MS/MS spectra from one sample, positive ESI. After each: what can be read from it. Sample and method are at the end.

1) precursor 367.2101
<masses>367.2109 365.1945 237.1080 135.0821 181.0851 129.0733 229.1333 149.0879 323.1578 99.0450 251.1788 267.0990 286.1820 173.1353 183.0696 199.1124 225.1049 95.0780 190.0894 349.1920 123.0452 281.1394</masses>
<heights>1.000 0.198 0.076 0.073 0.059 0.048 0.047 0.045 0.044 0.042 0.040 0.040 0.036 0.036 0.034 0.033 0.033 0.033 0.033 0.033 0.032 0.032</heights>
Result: Best ion formula, uncertain: C18H32NaO6+. This scan alone may not settle the call. Retention time: 255 s.

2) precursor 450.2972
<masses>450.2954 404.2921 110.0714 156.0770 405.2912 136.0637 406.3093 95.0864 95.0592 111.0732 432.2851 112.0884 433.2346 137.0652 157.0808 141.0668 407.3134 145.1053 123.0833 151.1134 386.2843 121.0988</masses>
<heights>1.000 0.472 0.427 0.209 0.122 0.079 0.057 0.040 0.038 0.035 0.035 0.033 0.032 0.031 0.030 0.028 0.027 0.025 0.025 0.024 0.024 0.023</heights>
<assignment>"C24H40N3O5+ (precursor)" "C23H38N3O3+ (CH2O2 lost)" "C5H8N3+" "C6H10N3O2+" "" "C7H8N2O+•" "C23H40N3O3+ (CO2 lost)" "C7H11+" "" "" "C24H38N3O4+ (H2O lost)" "" "" "" "" "C6H9N2O2+" "" "" "" "" "" ""</assignment>
Result: Ion C24H40N3O5+, likely [M+H]+ of C24H39N3O5; structure open. (p = 0.77). Retention time: 255 s.

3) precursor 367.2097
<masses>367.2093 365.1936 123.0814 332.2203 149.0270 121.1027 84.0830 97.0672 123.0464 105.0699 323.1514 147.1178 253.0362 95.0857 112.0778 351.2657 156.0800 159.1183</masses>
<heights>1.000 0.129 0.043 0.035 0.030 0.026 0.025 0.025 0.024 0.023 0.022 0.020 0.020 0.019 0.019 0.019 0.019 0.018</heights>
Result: Best ion formula, uncertain: C18H32NaO6+. Retention time: 257 s.

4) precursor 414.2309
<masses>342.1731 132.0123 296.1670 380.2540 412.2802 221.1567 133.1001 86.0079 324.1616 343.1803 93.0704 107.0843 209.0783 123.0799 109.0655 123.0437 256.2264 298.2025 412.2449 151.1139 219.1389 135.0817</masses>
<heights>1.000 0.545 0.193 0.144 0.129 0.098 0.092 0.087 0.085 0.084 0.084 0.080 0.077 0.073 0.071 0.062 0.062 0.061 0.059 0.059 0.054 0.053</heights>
<assignment>"C17H28NO4S+ (C4H8O lost)" "C4H6NO2S+" "" "" "" "C11H25O2S+" "" "" "" "" "C7H9+" "" "" "C8H11O+" "C7H9O+" "" "C15H30NO2+" "C16H28NO4+" "" "" "C14H19O2+" "C9H11O+"</assignment>
Result: Best ion formula, uncertain: C21H36NO5S+. This scan alone may not settle the call. (p = 0.72). Retention time: 275 s.

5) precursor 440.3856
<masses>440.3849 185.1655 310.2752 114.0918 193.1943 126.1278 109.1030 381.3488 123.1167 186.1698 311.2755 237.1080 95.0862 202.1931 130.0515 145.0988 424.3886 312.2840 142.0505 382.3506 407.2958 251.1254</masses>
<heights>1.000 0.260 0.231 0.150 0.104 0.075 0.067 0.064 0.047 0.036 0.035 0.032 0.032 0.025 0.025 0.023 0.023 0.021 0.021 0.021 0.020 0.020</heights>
<assignment>"C25H50N3O3+ (precursor)" "C10H21N2O+" "C19H36NO2+" "C6H12NO+" "" "C8H16N+" "" "C23H45N2O2+ (C2H5NO lost)" "C9H15+" "" "C23H35+" "" "C7H11+" "" "" "" "" "" "C6H8NO3+" "" "" ""</assignment>
Result: Best ion formula, uncertain: C25H50N3O3+. (p = 0.54). Retention time: 276 s.

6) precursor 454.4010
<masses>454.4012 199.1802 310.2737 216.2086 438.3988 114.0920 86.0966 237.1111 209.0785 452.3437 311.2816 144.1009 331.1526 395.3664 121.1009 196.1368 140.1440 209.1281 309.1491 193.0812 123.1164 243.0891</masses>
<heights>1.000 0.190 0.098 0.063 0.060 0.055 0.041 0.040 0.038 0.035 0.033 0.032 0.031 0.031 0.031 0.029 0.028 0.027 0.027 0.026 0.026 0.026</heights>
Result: Low-mass fragments fit 140.1440 C9H18N+, 123.1164 C9H15+, 121.1009 C9H13+, 114.0920 C6H12NO+, 86.0966 C5H12N+. Possible markers: 86.0966 (leucine or isoleucine immonium). Ranked ion formulas (unconfirmed): C26H52N3O3+ 0.23. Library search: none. Retention time: 280 s.

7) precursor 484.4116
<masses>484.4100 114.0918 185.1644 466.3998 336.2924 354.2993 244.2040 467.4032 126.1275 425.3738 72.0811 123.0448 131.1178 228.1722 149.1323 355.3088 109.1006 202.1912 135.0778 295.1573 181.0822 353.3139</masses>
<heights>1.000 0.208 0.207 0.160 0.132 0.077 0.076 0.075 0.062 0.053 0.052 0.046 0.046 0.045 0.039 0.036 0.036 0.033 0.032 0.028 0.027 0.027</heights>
<assignment>"C27H54N3O4+ (precursor)" "C6H12NO+" "C10H21N2O+" "C27H52N3O3+ (H2O lost)" "C21H38NO2+" "C21H40NO3+" "" "" "C8H16N+" "C25H49N2O3+ (C2H5NO lost)" "C4H10N+" "" "C6H15N2O+" "C11H22N3O2+" "C11H17+" "" "C8H13+" "C10H24N3O+" "C4H11N2O3+" "" "" ""</assignment>
Result: Best ion formula, uncertain: C27H54N3O4+. (p = 0.60). Retention time: 283 s.

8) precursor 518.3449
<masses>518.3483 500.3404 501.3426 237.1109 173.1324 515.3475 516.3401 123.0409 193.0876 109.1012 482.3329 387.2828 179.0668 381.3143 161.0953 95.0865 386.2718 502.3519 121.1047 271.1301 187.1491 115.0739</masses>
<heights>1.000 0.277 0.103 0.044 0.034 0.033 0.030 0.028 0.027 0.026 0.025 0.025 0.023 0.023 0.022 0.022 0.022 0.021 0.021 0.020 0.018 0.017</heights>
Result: Low-mass fragments fit 173.1324 C13H17+, 109.1012 C8H13+, 95.0865 C7H11+. No formula scored well. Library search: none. Retention time: 308 s.

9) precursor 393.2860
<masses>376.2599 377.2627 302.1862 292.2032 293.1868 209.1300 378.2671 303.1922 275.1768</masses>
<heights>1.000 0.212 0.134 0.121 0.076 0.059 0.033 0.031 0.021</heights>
<assignment>"C21H34N3O3+ (NH3 lost)" "" "" "C16H26N3O2+" "C16H25N2O3+" "C11H17N2O2+" "" "" ""</assignment>
Result: Tentatively CC(C)(C)C(=O)Nc1cc(NC(=O)C(C)(C)C)cc(NC(=O)C(C)(C)C)c1 (C21H33N3O3, [M+NH4]+). (p = 0.67). Retention time: 331 s.
Ranked candidates for C21H33N3O3 [M+NH4]+: CC(C)(C)C(=O)Nc1cc(NC(=O)C(C)(C)C)cc(NC(=O)C(C)(C)C)c1 0.67; N-[3,5-bis(2-methylbutanoylamino)phenyl]-2-methylbutanamide, CCC(C)C(=O)Nc1cc(NC(=O)C(C)CC)cc(NC(=O)C(C)CC)c1 0.05; none of these 0.28

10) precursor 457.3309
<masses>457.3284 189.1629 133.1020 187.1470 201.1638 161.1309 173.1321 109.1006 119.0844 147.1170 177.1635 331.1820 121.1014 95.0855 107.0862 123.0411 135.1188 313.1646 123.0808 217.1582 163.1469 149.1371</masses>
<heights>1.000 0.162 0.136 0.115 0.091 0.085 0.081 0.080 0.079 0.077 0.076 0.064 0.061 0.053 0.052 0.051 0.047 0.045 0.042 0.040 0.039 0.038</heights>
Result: Low-mass fragments fit 147.1170 C11H15+, 133.1020 C10H13+, 121.1014 C9H13+, 107.0862 C8H11+, 95.0855 C7H11+. No formula scored well. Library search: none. Retention time: 352 s.

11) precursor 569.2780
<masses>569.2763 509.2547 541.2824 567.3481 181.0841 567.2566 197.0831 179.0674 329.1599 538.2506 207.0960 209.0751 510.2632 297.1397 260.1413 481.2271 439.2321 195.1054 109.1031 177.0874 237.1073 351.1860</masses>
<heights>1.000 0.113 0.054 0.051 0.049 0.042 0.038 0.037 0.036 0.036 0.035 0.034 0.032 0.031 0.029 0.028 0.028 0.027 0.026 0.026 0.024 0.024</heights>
<assignment>"C33H37N4O5+ (precursor)" "C31H33N4O3+ (C2H4O2 lost)" "C32H37N4O4+ (CO lost)" "" "C8H11N3O2+•" "" "C11H9N4+" "C5H11N2O5+" "C17H21N4O3+" "" "" "" "" "C21H17N2+" "" "C29H29N4O3+ (C4H8O2 lost)" "" "C14H13N+•" "" "C6H13N2O4+" "" "C25H23N2+"</assignment>
Result: Best ion formula, uncertain: C33H37N4O5+. (p = 0.56). Retention time: 361 s.
Ranked candidates for C33H36N4O5 [M+H]+: C=CC1C2=Cc3[nH]c(c(CCC(=O)O)c3C)C=c3[nH]c(c(C)c3CCC(=O)O)=Cc3[nH]c(c(=CO)c3C)=CC(=C1C)N2 0.39; C=Cc1c2[nH]c(c1C)C=C1NC(Cc3[nH]c(c(CCC(=O)O)c3C)C=c3[nH]c(c(C)c3CCC(=O)O)=C2)C(C)=C1C=O 0.05; none of these 0.56

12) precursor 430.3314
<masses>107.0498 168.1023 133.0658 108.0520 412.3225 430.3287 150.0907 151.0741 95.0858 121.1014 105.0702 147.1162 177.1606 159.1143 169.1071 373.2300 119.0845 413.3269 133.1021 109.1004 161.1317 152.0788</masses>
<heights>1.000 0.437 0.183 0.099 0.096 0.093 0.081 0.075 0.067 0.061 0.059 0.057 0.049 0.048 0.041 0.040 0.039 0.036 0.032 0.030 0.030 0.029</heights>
<assignment>"C7H7O+" "C9H14NO2+" "C9H9O+" "" "C27H42NO2+ (H2O lost)" "C27H44NO3+ (precursor)" "" "" "C7H11+" "C9H13+" "C8H9+" "C11H15+" "" "" "" "" "" "" "" "" "" ""</assignment>
Result: [M+H]+ of C27H43NO3; a weak lead is CCCCCC=CCC=CCCCCCCCC(=O)NC(CO)Cc1ccc(O)cc1 or something close to it. (p = 0.55). Retention time: 431 s.
Ranked candidates for C27H43NO3 [M+H]+: CCCCCC=CCC=CCCCCCCCC(=O)NC(CO)Cc1ccc(O)cc1 0.55; none of these 0.45

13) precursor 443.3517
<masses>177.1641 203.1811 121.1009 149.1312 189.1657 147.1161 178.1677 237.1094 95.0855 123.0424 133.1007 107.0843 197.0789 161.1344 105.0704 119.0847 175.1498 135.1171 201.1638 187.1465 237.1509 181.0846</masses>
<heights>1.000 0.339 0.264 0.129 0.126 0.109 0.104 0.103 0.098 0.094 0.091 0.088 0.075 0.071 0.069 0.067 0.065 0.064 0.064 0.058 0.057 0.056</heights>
<assignment>"C13H21+" "C15H23+" "C9H13+" "" "" "" "" "" "C7H11+" "" "C10H13+" "" "" "" "C8H9+" "" "C13H19+" "C10H15+" "C15H21+" "" "" ""</assignment>
Result: Ion C29H47O3+, likely [M+H]+ of C29H46O3; structure open. (p = 0.83). Retention time: 442 s.

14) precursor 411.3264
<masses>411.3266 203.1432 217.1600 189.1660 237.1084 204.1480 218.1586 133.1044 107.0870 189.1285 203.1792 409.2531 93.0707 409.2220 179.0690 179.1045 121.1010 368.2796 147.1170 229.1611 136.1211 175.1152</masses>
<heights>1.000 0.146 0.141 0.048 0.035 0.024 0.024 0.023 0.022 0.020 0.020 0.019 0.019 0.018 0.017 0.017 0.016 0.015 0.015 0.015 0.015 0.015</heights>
<assignment>"C28H43O2+ (precursor)" "C14H19O+" "C15H21O+" "" "" "" "" "" "" "C13H17O+" "C15H23+" "" "C7H9+" "" "" "" "C9H13+" "" "C11H15+" "" "" ""</assignment>
Result: Best ion formula, uncertain: C28H43O2+. (p = 0.87). Retention time: 443 s.

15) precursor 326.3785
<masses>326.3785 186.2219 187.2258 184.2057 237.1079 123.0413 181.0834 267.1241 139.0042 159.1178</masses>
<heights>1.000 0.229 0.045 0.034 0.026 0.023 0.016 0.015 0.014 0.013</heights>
<assignment>"C22H48N+ (precursor)" "C12H28N+" "" "C12H26N+" "" "" "" "" "" ""</assignment>
Result: [M]+ of C22H48N; a weak lead is Didecyl-dimethylammonium, CCCCCCCCCC[N+](C)(C)CCCCCCCCCC or something close to it. This scan alone may not settle the call. (p = 0.59). Retention time: 444 s.
Ranked candidates for C22H48N [M]+: Didecyl-dimethylammonium, CCCCCCCCCC[N+](C)(C)CCCCCCCCCC 0.59; none of these 0.41

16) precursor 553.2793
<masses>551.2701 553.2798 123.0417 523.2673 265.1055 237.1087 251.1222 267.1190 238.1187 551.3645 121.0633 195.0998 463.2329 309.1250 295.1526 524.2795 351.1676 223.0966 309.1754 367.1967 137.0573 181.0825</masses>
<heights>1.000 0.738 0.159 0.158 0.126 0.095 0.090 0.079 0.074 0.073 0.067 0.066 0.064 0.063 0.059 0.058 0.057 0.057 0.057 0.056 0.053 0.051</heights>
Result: Best ion formula, uncertain: C30H42NaO8+. This scan alone may not settle the call. Retention time: 454 s.

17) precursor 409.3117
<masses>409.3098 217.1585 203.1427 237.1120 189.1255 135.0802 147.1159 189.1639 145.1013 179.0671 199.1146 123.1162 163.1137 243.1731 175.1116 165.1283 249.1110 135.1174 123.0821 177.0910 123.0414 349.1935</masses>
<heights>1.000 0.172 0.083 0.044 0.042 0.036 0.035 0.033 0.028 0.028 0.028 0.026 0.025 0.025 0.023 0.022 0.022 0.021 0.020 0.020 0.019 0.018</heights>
<assignment>"C28H41O2+ (precursor)" "C15H21O+" "C14H19O+" "" "" "C9H11O+" "" "C14H21+" "C11H13+" "" "" "C9H15+" "" "" "C12H15O+" "C11H17O+" "" "C10H15+" "" "C11H13O2+" "" ""</assignment>
Result: Ion C28H41O2+, likely [M+H]+ of C28H40O2; structure open. This scan alone may not settle the call. (p = 0.89). Retention time: 458 s.
Ranked candidates for C28H40O2 [M+H]+: CC1CC(=O)CC2(C)C1CCC1(C)C2CC=C2C3=C(CCC(C)(C)C3=O)CCC21C 0.06; CC1(C)CC(=O)C2=C(C1)C1=CCC3C(C)(CCC4C(C)(C)C(=O)CCC43C)C1CC2 0.05; none of these 0.89

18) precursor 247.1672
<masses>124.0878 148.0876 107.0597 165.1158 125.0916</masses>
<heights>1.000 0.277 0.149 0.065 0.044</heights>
<assignment>"C6H10N3+" "C8H10N3+ (C4H9N3 lost)" "C6H7N2+" "" ""</assignment>
Result: Best ion formula, uncertain: C12H19N6+. (p = 0.74). Retention time: 522 s.

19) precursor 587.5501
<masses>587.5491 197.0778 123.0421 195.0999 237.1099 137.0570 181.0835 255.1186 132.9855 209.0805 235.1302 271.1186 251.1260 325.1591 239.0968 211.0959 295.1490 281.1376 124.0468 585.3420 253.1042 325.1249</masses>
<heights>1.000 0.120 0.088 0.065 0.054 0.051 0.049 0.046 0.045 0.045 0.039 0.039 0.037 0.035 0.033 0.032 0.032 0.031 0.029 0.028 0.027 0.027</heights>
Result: Best ion formula, uncertain: C36H72N2NaO2+. This ion alone may not settle the call. Retention time: 542 s.

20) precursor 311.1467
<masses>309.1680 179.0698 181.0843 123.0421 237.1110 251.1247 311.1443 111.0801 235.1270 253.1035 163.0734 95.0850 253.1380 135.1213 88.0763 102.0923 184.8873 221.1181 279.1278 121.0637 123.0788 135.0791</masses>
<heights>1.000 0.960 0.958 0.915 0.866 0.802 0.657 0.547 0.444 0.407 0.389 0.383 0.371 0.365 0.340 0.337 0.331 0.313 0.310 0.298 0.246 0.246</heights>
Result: Precursor loses C2H4O2 to 251.1247. Low-mass fragments fit 102.0923 C5H12NO+, 95.0850 C7H11+, 88.0763 C4H10NO+. No formula scored well. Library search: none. Retention time: 543 s.

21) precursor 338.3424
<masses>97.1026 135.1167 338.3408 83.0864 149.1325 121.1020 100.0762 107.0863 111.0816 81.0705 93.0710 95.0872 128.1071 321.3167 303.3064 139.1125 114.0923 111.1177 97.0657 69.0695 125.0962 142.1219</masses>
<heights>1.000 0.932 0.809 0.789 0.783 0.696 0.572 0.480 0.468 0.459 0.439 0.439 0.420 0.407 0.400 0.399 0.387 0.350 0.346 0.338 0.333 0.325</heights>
<assignment>"" "C10H15+" "C22H44NO+ (precursor)" "C6H11+" "C11H17+" "C9H13+" "C5H10NO+" "C8H11+" "C7H11O+" "C6H9+" "C7H9+" "" "C7H14NO+" "C22H41O+ (NH3 lost)" "C22H39+ (H2O + NH3 lost)" "C9H15O+" "C6H12NO+" "C8H15+" "C6H9O+" "C5H9+" "C8H13O+" ""</assignment>
Result: Composition C22H44NO+; not identified further. Likely class: Fatty Acyls. (p = 1.00). Retention time: 545 s.

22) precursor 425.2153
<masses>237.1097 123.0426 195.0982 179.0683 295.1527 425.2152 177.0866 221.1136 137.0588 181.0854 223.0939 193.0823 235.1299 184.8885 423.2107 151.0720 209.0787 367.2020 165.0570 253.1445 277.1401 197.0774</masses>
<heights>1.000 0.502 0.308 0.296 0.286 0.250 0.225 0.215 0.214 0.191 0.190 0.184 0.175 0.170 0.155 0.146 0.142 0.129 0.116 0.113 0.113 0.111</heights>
<assignment>"" "" "" "C8H12NaO3+" "C14H24NaO5+" "" "" "" "" "C10H13O3+" "C10H16NaO4+" "" "C12H20NaO3+" "" "" "" "C9H14NaO4+" "" "" "C14H21O4+" "C14H22NaO4+" ""</assignment>
Result: Ion C20H34NaO8+, likely [M+Na]+ of C20H34O8; structure open. (p = 0.89). Retention time: 545 s.

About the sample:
Species: Rhinoceros unicornis
Mass spectrometer: maXis
Study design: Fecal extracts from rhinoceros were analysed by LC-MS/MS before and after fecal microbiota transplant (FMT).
Material: feces
Extract: methanol
Method: maXis C18 UHPLC positive
Dataset: SD Zoo - Rhino FMT - Maxis
Keywords: Rhino, fecal
Repository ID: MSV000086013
